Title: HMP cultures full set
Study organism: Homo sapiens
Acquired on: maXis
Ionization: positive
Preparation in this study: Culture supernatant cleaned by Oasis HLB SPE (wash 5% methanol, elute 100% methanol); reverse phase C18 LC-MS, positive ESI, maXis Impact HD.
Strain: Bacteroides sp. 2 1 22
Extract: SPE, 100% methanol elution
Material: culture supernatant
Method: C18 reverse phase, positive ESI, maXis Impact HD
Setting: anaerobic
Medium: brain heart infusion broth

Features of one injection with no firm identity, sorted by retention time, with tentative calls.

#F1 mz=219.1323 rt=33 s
m/z:86.0946 rel:0.78,
m/z:130.0621 rel:0.15,
m/z:132.0441 rel:0.24,
m/z:132.1005 rel:1.00 ion:C6H14NO2+ loss of C3H5NO2,
m/z:158.0599 rel:0.13,
m/z:173.1267 rel:0.69 ion:C8H17N2O2+ loss of CH2O2,
m/z:174.1310 rel:0.09,
m/z:175.0850 rel:0.29,
m/z:201.1199 rel:0.25,
m/z:219.1328 rel:0.83 ion:C9H19N2O4+ precursor
Which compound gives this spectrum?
[M+H]+ of C9H18N2O4; a weak lead is Serylleucine, CC(C)CC(NC(=O)C(N)CO)C(=O)O or something close to it. Likely class: Carboxylic acids and derivatives. A better scan would help confirm this. Estimated probability 0.63.
Chance of each structure for C9H18N2O4 [M+H]+: Serylleucine, CC(C)CC(NC(=O)C(N)CO)C(=O)O: 0.19 | Ser-Ile, CCC(C)C(NC(=O)C(N)CO)C(=O)O: 0.03 | not listed: 0.78

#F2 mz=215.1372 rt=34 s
m/z:84.0776 rel:0.04,
m/z:116.0691 rel:1.00 ion:C5H10NO2+ loss of C5H9NO,
m/z:117.0727 rel:0.04,
m/z:127.0864 rel:0.03,
m/z:141.0986 rel:0.03,
m/z:152.1086 rel:0.03,
m/z:154.0547 rel:0.02,
m/z:186.1222 rel:0.03,
m/z:197.0880 rel:0.11,
m/z:215.1353 rel:0.36
What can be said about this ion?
C10H19N2O3+; most likely C10H18N2O3 as [M+H]+. No structure assigned. Likely class: Carboxylic acids and derivatives. A better scan would help confirm this. Estimated probability 0.82.

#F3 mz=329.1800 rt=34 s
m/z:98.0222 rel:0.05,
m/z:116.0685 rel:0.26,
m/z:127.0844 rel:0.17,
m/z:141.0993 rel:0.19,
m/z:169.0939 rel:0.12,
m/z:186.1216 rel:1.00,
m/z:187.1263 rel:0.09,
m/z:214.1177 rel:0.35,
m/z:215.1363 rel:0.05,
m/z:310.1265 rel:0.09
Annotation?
Tentative composition C14H25N4O5+. A better scan would help confirm this.

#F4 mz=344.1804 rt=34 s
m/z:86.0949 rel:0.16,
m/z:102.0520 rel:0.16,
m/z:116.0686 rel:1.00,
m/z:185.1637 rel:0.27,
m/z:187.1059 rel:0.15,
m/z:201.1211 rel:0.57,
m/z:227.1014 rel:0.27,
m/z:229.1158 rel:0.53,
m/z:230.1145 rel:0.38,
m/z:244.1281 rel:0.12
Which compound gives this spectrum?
Composition C15H26N3O6+; not identified further. A better scan would help confirm this.

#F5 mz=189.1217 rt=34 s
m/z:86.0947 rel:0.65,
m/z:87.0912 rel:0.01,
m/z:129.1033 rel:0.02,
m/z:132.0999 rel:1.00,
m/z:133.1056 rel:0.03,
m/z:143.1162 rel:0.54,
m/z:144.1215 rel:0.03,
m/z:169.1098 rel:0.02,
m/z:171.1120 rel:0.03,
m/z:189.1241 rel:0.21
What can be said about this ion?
Tentative composition C8H17N2O3+. A better scan would help confirm this. Some main peaks are unassigned, so the spectrum may be mixed.

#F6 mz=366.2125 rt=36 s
m/z:110.0697 rel:0.57 ion:C5H8N3+,
m/z:138.0635 rel:0.05,
m/z:178.1328 rel:0.28 ion:C10H16N3+,
m/z:203.1021 rel:0.06 ion:C8H15N2O4+,
m/z:223.1535 rel:0.55 ion:C11H19N4O+,
m/z:224.1556 rel:0.06,
m/z:229.1520 rel:0.06,
m/z:251.1486 rel:1.00 ion:C12H19N4O2+,
m/z:252.1514 rel:0.11,
m/z:366.2135 rel:0.26 ion:C17H28N5O4+ precursor
Identity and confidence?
[M+H]+ of C17H27N5O4; a weak lead is CC(C)CC(N)C(=O)NC(Cc1cnc[nH]1)C(=O)N1CCCC1C(=O)O or something close to it. Estimated probability 0.52.
Chance of each structure for C17H27N5O4 [M+H]+: CC(C)CC(N)C(=O)NC(Cc1cnc[nH]1)C(=O)N1CCCC1C(=O)O: 0.39 | CCC(C)C(N)C(=O)NC(Cc1cnc[nH]1)C(=O)N1CCCC1C(=O)O: 0.17 | not listed: 0.44

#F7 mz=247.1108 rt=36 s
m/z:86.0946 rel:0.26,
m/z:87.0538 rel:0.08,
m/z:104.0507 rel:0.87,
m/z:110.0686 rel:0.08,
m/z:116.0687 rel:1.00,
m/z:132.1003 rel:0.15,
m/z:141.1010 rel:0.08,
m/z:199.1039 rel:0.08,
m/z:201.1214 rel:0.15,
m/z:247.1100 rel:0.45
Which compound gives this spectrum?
Composition C10H19N2O3S+; not identified further. A better scan would help confirm this.

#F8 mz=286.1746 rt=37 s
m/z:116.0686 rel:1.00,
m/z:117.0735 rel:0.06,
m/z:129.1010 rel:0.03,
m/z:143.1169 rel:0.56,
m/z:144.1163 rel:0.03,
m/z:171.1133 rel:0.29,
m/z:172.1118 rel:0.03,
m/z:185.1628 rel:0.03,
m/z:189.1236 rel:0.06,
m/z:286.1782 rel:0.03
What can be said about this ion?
C13H24N3O4+; most likely C13H23N3O4 as [M+H]+. No structure assigned. Some main peaks are unassigned, so the spectrum may be mixed.

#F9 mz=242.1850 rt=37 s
m/z:84.0449 rel:0.08 ion:C4H6NO+,
m/z:84.0792 rel:0.12,
m/z:86.0943 rel:0.16,
m/z:113.0316 rel:0.10,
m/z:113.1056 rel:0.11,
m/z:132.0997 rel:0.09,
m/z:141.1000 rel:0.17,
m/z:225.1584 rel:0.78 ion:C12H21N2O2+ loss of NH3,
m/z:226.1625 rel:0.10,
m/z:242.1841 rel:1.00 ion:C12H24N3O2+ precursor
Annotation?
C12H24N3O2+; most likely C12H23N3O2 as [M+H]+. No structure assigned. A better scan would help confirm this. Estimated probability 0.77.

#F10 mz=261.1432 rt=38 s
m/z:84.0427 rel:0.76,
m/z:86.0951 rel:0.37 ion:C5H12N+,
m/z:102.0530 rel:0.21,
m/z:110.0662 rel:0.04,
m/z:132.1001 rel:0.72,
m/z:133.1029 rel:0.04,
m/z:197.1269 rel:0.65 ion:C10H17N2O2+ loss of CH2O2 + H2O,
m/z:225.1214 rel:0.07 ion:C11H17N2O3+ loss of 2 H2O,
m/z:243.1329 rel:1.00 ion:C11H19N2O4+ loss of H2O,
m/z:244.1359 rel:0.14
Annotation?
C11H21N2O5+; most likely C11H20N2O5 as [M+H]+. No structure assigned. Likely class: Carboxylic acids and derivatives. A better scan would help confirm this. Estimated probability 0.89.
Chance of each structure for C11H20N2O5 [M+H]+: Glu-Leu, CC(C)CC(NC(=O)C(N)CCC(=O)O)C(=O)O: 0.16 | glutamylisoleucine, CCC(C)C(NC(=O)C(N)CCC(=O)O)C(=O)O: 0.08 | not listed: 0.76

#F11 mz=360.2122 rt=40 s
m/z:84.0814 rel:0.07 ion:C5H10N+,
m/z:86.0945 rel:0.53,
m/z:148.0588 rel:0.15 ion:C5H10NO4+,
m/z:185.1641 rel:1.00 ion:C10H21N2O+,
m/z:186.1658 rel:0.10,
m/z:211.1480 rel:0.09,
m/z:213.1586 rel:0.40 ion:C11H21N2O2+,
m/z:245.1315 rel:0.16,
m/z:247.1280 rel:0.34 ion:C10H19N2O5+,
m/z:358.2046 rel:0.11
Best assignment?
[M+H]+ of C16H29N3O6; a weak lead is Ile-Val-Glu, CCC(C)C(N)C(=O)NC(C(=O)NC(CCC(=O)O)C(=O)O)C(C)C or something close to it. Likely class: Polypeptides. Estimated probability 0.51.
Chance of each structure for C16H29N3O6 [M+H]+: Leu-Val-Glu, CC(C)CC(N)C(=O)NC(C(=O)NC(CCC(=O)O)C(=O)O)C(C)C: 0.18 | Ile-Val-Glu, CCC(C)C(N)C(=O)NC(C(=O)NC(CCC(=O)O)C(=O)O)C(C)C: 0.09 | Val-Leu-Glu, CC(C)CC(NC(=O)C(N)C(C)C)C(=O)NC(CCC(=O)O)C(=O)O: 0.04 | not listed: 0.69

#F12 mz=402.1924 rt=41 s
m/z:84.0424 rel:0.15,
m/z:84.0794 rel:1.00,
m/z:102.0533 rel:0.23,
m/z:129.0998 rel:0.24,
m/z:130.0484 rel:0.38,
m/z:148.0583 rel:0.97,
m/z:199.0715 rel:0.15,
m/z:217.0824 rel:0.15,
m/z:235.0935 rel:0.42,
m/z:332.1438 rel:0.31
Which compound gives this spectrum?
Low-mass fragments fit 84.0794 C5H10N+. Commonly read as 84.0794 (lysine or pipecolate immonium), though other structures fit.

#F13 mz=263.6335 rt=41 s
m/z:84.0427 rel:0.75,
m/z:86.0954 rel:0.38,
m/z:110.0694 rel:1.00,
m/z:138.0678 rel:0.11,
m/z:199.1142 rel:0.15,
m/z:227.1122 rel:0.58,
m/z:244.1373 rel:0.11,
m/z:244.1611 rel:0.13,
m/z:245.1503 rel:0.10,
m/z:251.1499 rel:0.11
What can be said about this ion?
Unassigned.

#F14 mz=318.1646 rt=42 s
m/z:84.0428 rel:0.36,
m/z:86.0939 rel:0.26,
m/z:102.0533 rel:0.57,
m/z:130.0621 rel:0.19,
m/z:132.0802 rel:0.25 ion:C9H10N+,
m/z:132.1005 rel:0.51 ion:C6H14NO2+,
m/z:141.0640 rel:0.49,
m/z:159.0765 rel:1.00 ion:C6H11N2O3+,
m/z:187.0704 rel:0.82 ion:C7H11N2O4+,
m/z:303.0959 rel:0.56
What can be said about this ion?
C13H24N3O6+; most likely C13H23N3O6 as [M+H]+. No structure assigned. A better scan would help confirm this. Estimated probability 0.78.
Chance of each structure for C13H23N3O6 [M+H]+: Glu-Gly-Leu, CC(C)CC(NC(=O)CNC(=O)C(N)CCC(=O)O)C(=O)O: 0.12 | Glu-Gly-Ile, CCC(C)C(NC(=O)CNC(=O)C(N)CCC(=O)O)C(=O)O: 0.03 | not listed: 0.85

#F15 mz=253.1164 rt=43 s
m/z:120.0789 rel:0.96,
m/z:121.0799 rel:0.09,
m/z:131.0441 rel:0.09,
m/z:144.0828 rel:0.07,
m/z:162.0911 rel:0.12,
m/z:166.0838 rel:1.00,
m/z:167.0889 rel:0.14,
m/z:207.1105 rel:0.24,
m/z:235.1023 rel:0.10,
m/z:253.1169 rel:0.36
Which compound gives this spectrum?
Composition C12H17N2O4+; not identified further.
